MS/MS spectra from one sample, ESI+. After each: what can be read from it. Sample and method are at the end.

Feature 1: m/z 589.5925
**>40%** 589.592 [C40H77O2+ (precursor)]
**10-40%** 571.580 [C40H75O+ (loss of H2O)]
**<10%** 587.670 / 587.611 / 564.642 / 564.609 / 561.609 / 553.600 / 553.573 / 553.553 / 489.507 / 323.283 / 165.172 / 109.098 / 67.061
Which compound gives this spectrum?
Tentative composition C40H77O2+. Confidence 0.56. RT 9.2 min.
Possible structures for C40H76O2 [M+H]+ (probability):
29% [(Z)-octadec-9-enyl] (Z)-docos-13-enoate, CCCCCCCCC=CCCCCCCCCCCCC(=O)OCCCCCCCCC=CCCCCCCCC
4% CC1=C(CCC(C)CCCC(C)CCCCC(C)CCCC(C)CCC2C(C)CC(O)CC2(C)C)C(C)(C)CC(O)C1
3% [(Z)-docos-13-enyl] (Z)-octadec-9-enoate, CCCCCCCCC=CCCCCCCCCCCCCOC(=O)CCCCCCCC=CCCCCCCCC
64% something else

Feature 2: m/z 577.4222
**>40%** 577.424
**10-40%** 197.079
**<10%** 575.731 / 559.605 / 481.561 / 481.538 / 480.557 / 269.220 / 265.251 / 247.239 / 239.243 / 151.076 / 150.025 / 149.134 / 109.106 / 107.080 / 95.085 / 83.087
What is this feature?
Small ions: 151.076 C9H11O2+, 107.080 C3H11N2O2+, 95.085 C7H11+. No confident formula. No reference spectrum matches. RT 9.5 min.

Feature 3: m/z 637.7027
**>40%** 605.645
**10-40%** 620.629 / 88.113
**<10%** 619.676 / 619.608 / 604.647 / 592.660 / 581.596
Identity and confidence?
Reads as inorganic or metal-containing ion. Confidence 0.80. RT 9.7 min.

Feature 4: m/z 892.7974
**>40%** 547.474 [C35H63O4+]
**10-40%** 875.717 / 621.489 / 619.528 [C39H71O5+] / 577.526
**<10%** 875.780 / 857.715 / 647.511 / 605.551 / 595.472 / 593.517 [C37H69O5+] / 591.500 [C37H67O5+] / 579.534 / 575.510 / 573.492 / 571.476 / 311.244 / 293.224
Best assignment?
Tentative composition C55H106NO7+. RT 9.8 min.

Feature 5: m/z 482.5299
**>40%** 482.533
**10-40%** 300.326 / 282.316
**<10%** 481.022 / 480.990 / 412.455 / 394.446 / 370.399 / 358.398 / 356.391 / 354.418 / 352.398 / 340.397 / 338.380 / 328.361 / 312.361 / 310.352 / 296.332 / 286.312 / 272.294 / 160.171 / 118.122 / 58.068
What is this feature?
Tentative formulas, best first: C32H68NO+, score 0.72. If right, neutral C32H67NO, [M+H]+. Under C32H68NO+: fragment formulas: 338.380 C23H48N+, 312.361 C21H46N+, 300.326 C19H42NO+, 286.312 C18H40NO+, 282.316 C19H40N+, 272.294 C17H38NO+. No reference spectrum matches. RT 10.2 min.

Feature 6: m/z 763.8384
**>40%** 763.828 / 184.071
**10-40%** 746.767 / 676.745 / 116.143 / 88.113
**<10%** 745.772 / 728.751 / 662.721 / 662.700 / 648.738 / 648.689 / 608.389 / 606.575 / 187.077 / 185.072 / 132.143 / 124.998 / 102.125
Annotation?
Small ions: 116.143 C7H18N+, 88.113 C5H14N+. No confident formula. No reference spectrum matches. RT 10.3 min.

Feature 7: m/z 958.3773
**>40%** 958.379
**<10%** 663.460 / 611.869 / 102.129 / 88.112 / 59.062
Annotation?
Small ions: 102.129 C6H16N+, 88.112 C5H14N+. No confident formula. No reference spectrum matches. RT 10.5 min.

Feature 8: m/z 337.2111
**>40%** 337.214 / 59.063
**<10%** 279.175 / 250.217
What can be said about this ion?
Tentative composition C18H29N2O4+. Much of the strong signal is not assigned to this ion. RT 11.0 min.

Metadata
Species: Mus musculus
This injection: time: 16 weeks of age; material: dorsal root ganglia; treatment: control diet; strain: C57BL/6
Project: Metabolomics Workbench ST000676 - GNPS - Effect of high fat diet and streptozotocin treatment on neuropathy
